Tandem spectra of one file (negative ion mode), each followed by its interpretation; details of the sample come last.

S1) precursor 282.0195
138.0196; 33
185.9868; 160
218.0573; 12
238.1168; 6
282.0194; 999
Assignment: [M-H]- of C10H9N3O5S; best candidate, uncertain: N-(5-methyl-1,2-oxazol-3-yl)-4-nitrobenzenesulfonamide, Cc1cc(NS(=O)(=O)c2ccc([N+](=O)[O-])cc2)no1. Collision energy 10.
Chance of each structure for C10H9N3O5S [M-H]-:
  N-(5-methyl-1,2-oxazol-3-yl)-4-nitrobenzenesulfonamide, Cc1cc(NS(=O)(=O)c2ccc([N+](=O)[O-])cc2)no1 (59%)
  N-(5-methyl-1,2-oxazol-3-yl)-3-nitrobenzenesulfonamide, Cc1cc(NS(=O)(=O)c2cccc([N+](=O)[O-])c2)no1 (10%)
  Cc1cc(NS(=O)(=O)c2ccc(N=O)c(O)c2)no1 (in silico) (3%)
  something else (28%)
Fragment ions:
  282.0194 C10H8N3O5S- (precursor)
  218.0573 C10H8N3O3- (loss of O2S)
  185.9868 C6H4NO4S- (loss of C4H4N2O)
  138.0196 C6H4NO3-

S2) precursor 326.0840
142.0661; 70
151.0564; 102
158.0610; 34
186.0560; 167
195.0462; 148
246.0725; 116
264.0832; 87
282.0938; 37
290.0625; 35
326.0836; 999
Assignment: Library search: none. Formula candidates: C18H13FNO4- (score 0.76, explains 98%). Top candidate: [M-H]- of C18H14FNO4. Assuming C18H13FNO4-: fragments: 290.0625 C18H9FNO2-, 282.0938 C17H13FNO2-, 264.0832 C17H11FNO-, 246.0725 C17H9FN-. Losses from the precursor: 2 H2O to 290.0625, CO2 to 282.0938. Collision energy 15.

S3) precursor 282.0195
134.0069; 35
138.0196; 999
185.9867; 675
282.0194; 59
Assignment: Likely N-(5-methyl-1,2-oxazol-3-yl)-4-nitrobenzenesulfonamide, Cc1cc(NS(=O)(=O)c2ccc([N+](=O)[O-])cc2)no1 or a close isomer (C10H9N3O5S, [M-H]-). Collision energy 25.
Chance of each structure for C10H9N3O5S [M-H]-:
  N-(5-methyl-1,2-oxazol-3-yl)-4-nitrobenzenesulfonamide, Cc1cc(NS(=O)(=O)c2ccc([N+](=O)[O-])cc2)no1 (45%)
  CC1=NN(S(=O)(=O)c2ccc([N+](=O)[O-])cc2)C(=O)C1 (in silico) (4%)
  something else (51%)
Fragment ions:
  282.0194 C10H8N3O5S- (precursor)
  185.9867 C6H4NO4S- (loss of C4H4N2O)
  138.0196 C6H4NO3-

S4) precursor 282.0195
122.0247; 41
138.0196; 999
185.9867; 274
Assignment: Likely N-(5-methyl-1,2-oxazol-3-yl)-4-nitrobenzenesulfonamide, Cc1cc(NS(=O)(=O)c2ccc([N+](=O)[O-])cc2)no1 or a close isomer (C10H9N3O5S, [M-H]-). Collision energy 30.
Chance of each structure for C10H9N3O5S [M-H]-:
  N-(5-methyl-1,2-oxazol-3-yl)-4-nitrobenzenesulfonamide, Cc1cc(NS(=O)(=O)c2ccc([N+](=O)[O-])cc2)no1 (45%)
  CC1=NN(S(=O)(=O)c2ccc([N+](=O)[O-])cc2)C(=O)C1 (in silico) (4%)
  something else (51%)
Fragment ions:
  185.9867 C6H4NO4S- (loss of C4H4N2O)
  138.0196 C6H4NO3-
  122.0247 C6H4NO2-

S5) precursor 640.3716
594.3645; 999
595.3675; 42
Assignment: Ion formula probably C33H54NO11-. Collision energy 10.
Fragment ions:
  594.3645 C32H52NO9- (loss of CH2O2)

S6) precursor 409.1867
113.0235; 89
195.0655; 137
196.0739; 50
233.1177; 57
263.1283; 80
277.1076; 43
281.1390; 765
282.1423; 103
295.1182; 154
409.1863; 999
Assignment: Likely formula C21H30O8 ([M-H]-, ion C21H29O8-). Collision energy 20.
Fragment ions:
  409.1863 C21H29O8- (precursor)
  295.1182 C15H19O6-
  281.1390 C15H21O5-
  277.1076 C15H17O5-
  263.1283 C15H19O4-
  233.1177 C14H17O3-
  195.0655 C10H11O4-
  113.0235 C5H5O3-

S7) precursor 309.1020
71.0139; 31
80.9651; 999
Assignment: Likely formula C12H22O7S ([M-H]-, ion C12H21O7S-). Class: Fatty Acyls. Collision energy 40.
Fragment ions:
  80.9651 HO3S-

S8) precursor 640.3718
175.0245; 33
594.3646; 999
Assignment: Ion formula probably C33H54NO11-. Collision energy 20.
Fragment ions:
  594.3646 C32H52NO9- (loss of CH2O2)

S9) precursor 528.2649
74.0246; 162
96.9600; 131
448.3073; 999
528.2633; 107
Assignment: Tentatively CC(CCC(=O)NCC(=O)O)C1CCC2C3C(O)CC4CC(OS(=O)(=O)O)CCC4(C)C3CCC12C or a related isomer (C26H43NO8S, [M-H]-). Collision energy 40.
Chance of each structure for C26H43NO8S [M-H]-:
  CC(CCC(=O)NCC(=O)O)C1CCC2C3C(O)CC4CC(OS(=O)(=O)O)CCC4(C)C3CCC12C (28%)
  glycochenodeoxycholic acid 7-sulfate, CC(CCC(=O)NCC(=O)O)C1CCC2C3C(OS(=O)(=O)O)CC4CC(O)CCC4(C)C3CCC12C (12%)
  glycodeoxycholic acid 3-sulfate, CC(CCC(=O)NCC(=O)O)C1CCC2C3CCC4CC(OS(=O)(=O)O)CCC4(C)C3CC(O)C12C (5%)
  something else (55%)
Fragment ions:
  528.2633 C26H42NO8S- (precursor)
  448.3073 C26H42NO5- (loss of SO3)
  96.9600 HO4S-
  74.0246 C2H4NO2-

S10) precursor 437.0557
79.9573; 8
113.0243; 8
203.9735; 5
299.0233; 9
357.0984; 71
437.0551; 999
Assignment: Ion formula probably C19H17O10S-. Collision energy 20.
Fragment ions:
  437.0551 C19H17O10S- (precursor)
  357.0984 C19H17O7- (loss of SO3)
  299.0233 C12H11O7S-
  113.0243 C5H5O3-

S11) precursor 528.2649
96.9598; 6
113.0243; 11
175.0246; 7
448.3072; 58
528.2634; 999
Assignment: Likely glycodeoxycholic acid 3-sulfate, CC(CCC(=O)NCC(=O)O)C1CCC2C3CCC4CC(OS(=O)(=O)O)CCC4(C)C3CC(O)C12C or a close isomer (C26H43NO8S, [M-H]-). Class: Steroids and steroid derivatives. Collision energy 20.
Chance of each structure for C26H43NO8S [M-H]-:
  CC(CCC(=O)NCC(=O)O)C1CCC2C3C(O)CC4CC(OS(=O)(=O)O)CCC4(C)C3CCC12C (22%)
  glycochenodeoxycholic acid 7-sulfate, CC(CCC(=O)NCC(=O)O)C1CCC2C3C(OS(=O)(=O)O)CC4CC(O)CCC4(C)C3CCC12C (5%)
  glycodeoxycholic acid 3-sulfate, CC(CCC(=O)NCC(=O)O)C1CCC2C3CCC4CC(OS(=O)(=O)O)CCC4(C)C3CC(O)C12C (4%)
  something else (69%)
Fragment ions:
  528.2634 C26H42NO8S- (precursor)
  448.3072 C26H42NO5- (loss of SO3)
  175.0246 C6H7O6-
  113.0243 C5H5O3-
  96.9598 HO4S-

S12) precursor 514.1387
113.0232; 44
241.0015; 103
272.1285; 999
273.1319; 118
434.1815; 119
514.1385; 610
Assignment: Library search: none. Formula candidates: C22H28NO11S- (score 0.40, explains 95%). Losses from the precursor: SO3 to 434.1815. Collision energy 25.

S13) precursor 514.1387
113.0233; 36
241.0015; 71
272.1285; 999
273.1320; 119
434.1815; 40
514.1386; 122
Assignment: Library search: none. Formula candidates: C22H28NO11S- (score 0.39, explains 100%). Collision energy 30.

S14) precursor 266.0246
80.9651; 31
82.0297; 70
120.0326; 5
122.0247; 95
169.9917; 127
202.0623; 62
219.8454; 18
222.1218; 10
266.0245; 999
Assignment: Likely nitrososulfamethoxazole, Cc1cc(NS(=O)(=O)c2ccc(N=O)cc2)no1 (C10H9N3O4S, [M-H]-). Collision energy 10.
Chance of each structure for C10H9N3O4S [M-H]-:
  nitrososulfamethoxazole, Cc1cc(NS(=O)(=O)c2ccc(N=O)cc2)no1 (77%)
  something else (23%)
Fragment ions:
  266.0245 C10H8N3O4S- (precursor)
  202.0623 C10H8N3O2- (loss of O2S)
  169.9917 C6H4NO3S- (loss of C4H4N2O)
  122.0247 C6H4NO2-
  82.0297 C4H4NO-
  80.9651 HO3S-

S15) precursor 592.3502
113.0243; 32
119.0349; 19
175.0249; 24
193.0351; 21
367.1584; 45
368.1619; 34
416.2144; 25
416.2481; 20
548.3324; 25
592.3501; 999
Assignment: Ion formula probably C32H50NO9-. Collision energy 20.
Chance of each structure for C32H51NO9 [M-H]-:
  CC(=O)NC1C(OC2C=C3CC(O)CCC3(C)C3CCC4(C)C(C(C)CCC(=O)O)CCC4C23)OC(CO)C(O)C1O (31%)
  something else (69%)
Fragment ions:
  592.3501 C32H50NO9- (precursor)
  548.3324 C31H48O8-•
  193.0351 C6H9O7-
  175.0249 C6H7O6-
  119.0349 C4H7O4-
  113.0243 C5H5O3-

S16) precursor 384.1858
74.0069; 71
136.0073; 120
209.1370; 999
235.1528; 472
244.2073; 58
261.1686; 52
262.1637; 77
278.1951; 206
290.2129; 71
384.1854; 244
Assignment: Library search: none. Formula candidates: C19H30NO5S- (score 0.67, explains 100%). Top candidate: [M-H]- of C19H31NO5S. Assuming C19H30NO5S-: assigned ions: 290.2129 C18H28NO2-, 262.1637 C16H24NS-, 261.1686 C17H25S-, 244.2073 C17H26N-, 235.1528 C15H23S-, 209.1370 C13H21S-, 136.0073 C3H6NO3S-, 74.0069 C2H4NS-. Collision energy 20.

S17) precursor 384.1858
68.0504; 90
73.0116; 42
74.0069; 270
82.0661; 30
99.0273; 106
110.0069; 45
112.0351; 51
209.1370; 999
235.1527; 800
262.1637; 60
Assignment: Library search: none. Formula candidates: C19H30NO5S- (score 0.59, explains 100%). Top candidate: [M-H]- of C19H31NO5S. Assuming C19H30NO5S-: peaks explained: 262.1637 C16H24NS-, 235.1527 C15H23S-, 209.1370 C13H21S-, 110.0069 C5H4NS-, 99.0273 C5H7S-, 74.0069 C2H4NS-, 73.0116 C3H5S-, 68.0504 C4H6N-. Collision energy 40.

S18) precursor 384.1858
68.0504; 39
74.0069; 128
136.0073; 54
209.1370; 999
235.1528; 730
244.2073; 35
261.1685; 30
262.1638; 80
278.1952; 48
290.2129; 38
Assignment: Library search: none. Formula candidates: C19H30NO5S- (score 0.63, explains 100%). Top candidate: [M-H]- of C19H31NO5S. Assuming C19H30NO5S-: assigned ions: 262.1638 C16H24NS-, 235.1528 C15H23S-, 209.1370 C13H21S-, 136.0073 C3H6NO3S-, 74.0069 C2H4NS-. Collision energy 30.

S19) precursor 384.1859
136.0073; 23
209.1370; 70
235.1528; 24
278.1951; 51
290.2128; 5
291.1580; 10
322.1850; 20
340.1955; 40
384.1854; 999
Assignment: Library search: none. Formula candidates: C19H30NO5S- (score 0.72, explains 100%). Top candidate: [M-H]- of C19H31NO5S. Assuming C19H30NO5S-: main product ions: 340.1955 C18H30NO3S-, 322.1850 C18H28NO2S-, 291.1580 C17H23O4-, 290.2128 C18H28NO2-, 235.1528 C15H23S-, 209.1370 C13H21S-, 136.0073 C3H6NO3S-. Losses from the precursor: CO2 to 340.1955. Collision energy 10.

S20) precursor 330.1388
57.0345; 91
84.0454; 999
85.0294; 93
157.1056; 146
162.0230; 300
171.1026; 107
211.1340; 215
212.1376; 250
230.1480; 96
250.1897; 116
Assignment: Ion formula probably C15H24NO5S-. Collision energy 40.
Fragment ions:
  211.1340 C12H19O3-
  171.1026 C9H15O3-
  162.0230 C5H8NO3S-
  157.1056 C9H17S-
  85.0294 C4H5O2-
  84.0454 C4H6NO-
  57.0345 C3H5O-

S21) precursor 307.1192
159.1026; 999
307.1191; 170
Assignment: Likely formula C16H20O6 ([M-H]-, ion C16H19O6-). This scan alone may not settle the call. Collision energy 10.
Chance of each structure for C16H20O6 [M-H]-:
  Mono-(2-ethyl-5-carboxypentyl) phthalate, CCC(CCCC(=O)O)COC(=O)c1ccccc1C(=O)O (12%)
  mono[2-(carboxymethyl)hexyl] phthalate, CCCCC(COC(=O)c1ccccc1C(=O)O)CC(=O)O (4%)
  something else (84%)
Fragment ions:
  307.1191 C16H19O6- (precursor)
  159.1026 C8H15O3-

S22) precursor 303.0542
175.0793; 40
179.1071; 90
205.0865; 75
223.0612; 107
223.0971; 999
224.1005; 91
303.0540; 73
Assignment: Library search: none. Formula candidates: C12H15O7S- (score 0.74, explains 82%). Top candidate: [M-H]- of C12H16O7S. Assuming C12H15O7S-: main product ions: 223.0971 C12H15O4-, 223.0612 C11H11O5-, 205.0865 C12H13O3-, 179.1071 C11H15O2-. Losses from the precursor: SO3 to 223.0971. Collision energy 30.

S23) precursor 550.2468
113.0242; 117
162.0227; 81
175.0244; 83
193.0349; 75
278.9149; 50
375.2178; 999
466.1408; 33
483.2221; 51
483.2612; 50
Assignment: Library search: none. Formula candidates: C28H40NO8S- (score 0.15, explains 78%). Low-mass fragments fit 113.0242 C5H5O3-. Collision energy 20.

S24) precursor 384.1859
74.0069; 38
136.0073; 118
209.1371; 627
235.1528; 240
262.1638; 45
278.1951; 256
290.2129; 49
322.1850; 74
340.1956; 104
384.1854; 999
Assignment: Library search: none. Formula candidates: C19H30NO5S- (score 0.69, explains 98%). Top candidate: [M-H]- of C19H31NO5S. Assuming C19H30NO5S-: peaks explained: 340.1956 C18H30NO3S-, 322.1850 C18H28NO2S-, 290.2129 C18H28NO2-, 262.1638 C16H24NS-, 235.1528 C15H23S-, 209.1371 C13H21S-, 136.0073 C3H6NO3S-, 74.0069 C2H4NS-. Losses from the precursor: CO2 to 340.1956. Collision energy 15.

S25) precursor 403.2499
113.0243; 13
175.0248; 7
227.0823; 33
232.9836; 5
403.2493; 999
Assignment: Composition C24H35O5-; not identified further. Collision energy 20.

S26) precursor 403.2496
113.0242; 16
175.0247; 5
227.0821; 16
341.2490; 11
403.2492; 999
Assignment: Composition C24H35O5-; not identified further. Collision energy 25.
Fragment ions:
  403.2492 C24H35O5- (precursor)
  341.2490 C23H33O2- (loss of CH2O3)
  113.0242 C5H5O3-

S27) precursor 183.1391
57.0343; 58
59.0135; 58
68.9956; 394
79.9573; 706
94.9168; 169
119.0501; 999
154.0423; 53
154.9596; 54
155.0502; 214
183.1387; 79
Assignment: Likely formula C11H20O2 ([M-H]-, ion C11H19O2-). Some main peaks are unassigned, so the spectrum may be mixed. Collision energy 40.

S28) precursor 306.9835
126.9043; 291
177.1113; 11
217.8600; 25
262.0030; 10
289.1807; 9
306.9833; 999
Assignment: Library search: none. Formula candidates: C10H12BrO6- (score 0.16, explains 43%). Collision energy 20.

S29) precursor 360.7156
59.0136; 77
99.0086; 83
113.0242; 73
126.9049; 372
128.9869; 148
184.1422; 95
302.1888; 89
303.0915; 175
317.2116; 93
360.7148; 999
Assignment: Reads as inorganic or metal-containing ion. This scan alone may not settle the call. Collision energy 30.

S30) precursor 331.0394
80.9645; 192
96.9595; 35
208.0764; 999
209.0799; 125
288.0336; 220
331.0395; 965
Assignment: Likely formula C15H12N2O5S ([M-H]-, ion C15H11N2O5S-). Collision energy 20.
Chance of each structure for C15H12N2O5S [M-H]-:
  (11-carbamoylbenzo[b][1]benzazepin-5-yl) hydrogen sulfate, NC(=O)N1c2ccccc2C=C(OS(=O)(=O)O)c2ccccc21 (28%)
  (5-oxo-6H-benzo[b][1]benzazepine-11-carbonyl)sulfamic acid, O=C1Cc2ccccc2N(C(=O)NS(=O)(=O)O)c2ccccc21 (6%)
  something else (66%)
Fragment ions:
  331.0395 C15H11N2O5S- (precursor)
  288.0336 C14H10NO4S- (loss of HNCO)
  208.0764 C14H10NO-
  80.9645 HO3S-

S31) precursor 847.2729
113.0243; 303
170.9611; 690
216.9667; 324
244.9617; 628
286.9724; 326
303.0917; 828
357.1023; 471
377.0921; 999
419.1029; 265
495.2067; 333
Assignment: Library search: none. No formula scored well. Low-mass fragments fit 113.0243 C5H5O3-. Possible markers: 113.0243 (hexuronic acid or hexose fragment). Collision energy 30.

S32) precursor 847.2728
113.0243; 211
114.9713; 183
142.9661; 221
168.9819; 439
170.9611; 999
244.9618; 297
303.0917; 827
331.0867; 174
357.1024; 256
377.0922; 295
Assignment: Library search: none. No formula scored well. Low-mass fragments fit 113.0243 C5H5O3-. Possible markers: 113.0243 (hexuronic acid or hexose fragment). Collision energy 40.

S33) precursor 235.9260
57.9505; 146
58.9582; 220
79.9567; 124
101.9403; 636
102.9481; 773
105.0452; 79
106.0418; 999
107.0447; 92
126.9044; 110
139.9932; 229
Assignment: Reads as inorganic or metal-containing ion. Collision energy 50.

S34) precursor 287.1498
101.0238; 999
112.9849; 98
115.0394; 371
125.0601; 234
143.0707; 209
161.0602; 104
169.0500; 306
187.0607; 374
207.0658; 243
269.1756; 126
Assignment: Ion formula probably C14H23O6-. Collision energy 25.
Fragment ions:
  207.0658 C11H11O4- (loss of C3H12O2)
  187.0607 C8H11O5-
  169.0500 C8H9O4-
  143.0707 C7H11O3-
  125.0601 C7H9O2-
  115.0394 C5H7O3-
  101.0238 C4H5O3-

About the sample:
Source given for the study: Homo sapiens
Data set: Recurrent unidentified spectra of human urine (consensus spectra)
